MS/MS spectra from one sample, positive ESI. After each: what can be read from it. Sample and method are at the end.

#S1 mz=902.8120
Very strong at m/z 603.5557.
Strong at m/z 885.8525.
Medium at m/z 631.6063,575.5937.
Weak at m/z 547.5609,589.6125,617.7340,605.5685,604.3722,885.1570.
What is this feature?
Ion formula probably C57H108NO6+. RT 28.3 min.
Peak assignments: 603.5557 = C36H75O6+

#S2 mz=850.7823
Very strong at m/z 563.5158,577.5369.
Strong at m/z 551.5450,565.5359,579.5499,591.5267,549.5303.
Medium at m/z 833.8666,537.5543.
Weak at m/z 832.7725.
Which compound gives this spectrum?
Ion formula probably C53H104NO6+. RT 28.3 min.

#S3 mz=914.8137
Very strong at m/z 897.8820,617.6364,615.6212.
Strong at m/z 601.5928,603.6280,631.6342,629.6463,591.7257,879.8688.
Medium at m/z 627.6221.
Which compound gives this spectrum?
Composition C58H108NO6+; not identified further. This scan alone may not settle the call. RT 28.3 min.

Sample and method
Source given for the study: soil microbial community
MS platform: LTQ Orbitrap Velos Pro
Preparation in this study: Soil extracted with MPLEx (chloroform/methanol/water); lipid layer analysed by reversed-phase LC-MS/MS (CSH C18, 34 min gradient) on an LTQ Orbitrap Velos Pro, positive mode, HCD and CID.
Time: 90 min after wet-up
Treatment: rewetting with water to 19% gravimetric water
Material: arid grassland soil
Method: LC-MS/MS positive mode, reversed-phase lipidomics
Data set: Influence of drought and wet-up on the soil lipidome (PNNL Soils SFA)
